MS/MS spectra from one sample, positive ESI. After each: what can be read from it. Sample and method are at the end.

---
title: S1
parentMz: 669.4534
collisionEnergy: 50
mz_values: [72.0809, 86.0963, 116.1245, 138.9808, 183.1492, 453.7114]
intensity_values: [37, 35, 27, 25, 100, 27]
Ion formula probably C33H61N6O8+. A better scan would help confirm this. tR 74 s.

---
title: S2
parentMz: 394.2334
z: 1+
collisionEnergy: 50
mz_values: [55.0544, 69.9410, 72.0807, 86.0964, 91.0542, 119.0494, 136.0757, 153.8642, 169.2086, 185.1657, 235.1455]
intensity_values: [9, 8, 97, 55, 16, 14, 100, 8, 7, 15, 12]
Main product ions: 136.0757 C8H10NO+, 119.0494 C8H7O+, 91.0542 C7H7+, 86.0964 C5H12N+, 72.0807 C4H10N+, 55.0544 C4H7+. Tentatively Tyr-Val-Leu, CC(C)CC(NC(=O)C(NC(=O)C(N)Cc1ccc(O)cc1)C(C)C)C(=O)O or a related isomer (C20H31N3O5, [M+H]+). tR 75 s.
Possible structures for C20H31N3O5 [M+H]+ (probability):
Tyr-Val-Leu, CC(C)CC(NC(=O)C(NC(=O)C(N)Cc1ccc(O)cc1)C(C)C)C(=O)O, p=25%
Tyr-Val-Ile, CCC(C)C(NC(=O)C(NC(=O)C(N)Cc1ccc(O)cc1)C(C)C)C(=O)O, p=7%
not listed, p=68%

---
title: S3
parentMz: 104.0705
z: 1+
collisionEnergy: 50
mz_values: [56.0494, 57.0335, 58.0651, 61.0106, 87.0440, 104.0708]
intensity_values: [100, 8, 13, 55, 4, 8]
Losses from the precursor: CH2O2 to 58.0651. Likely formula C4H9NO2 ([M+H]+, ion C4H10NO2+). tR 75 s.
Possible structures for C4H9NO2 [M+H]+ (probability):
(3-aminooxetan-3-yl)methanol, NC1(CO)COC1, p=11%
not listed, p=89%

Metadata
Source: Escherichia coli
Instrument: Thermo Orbitrap Exploris 240
This injection: strain: clinical isolate; dose: 4x MIC; time: 0 h; material: culture supernatant
Study: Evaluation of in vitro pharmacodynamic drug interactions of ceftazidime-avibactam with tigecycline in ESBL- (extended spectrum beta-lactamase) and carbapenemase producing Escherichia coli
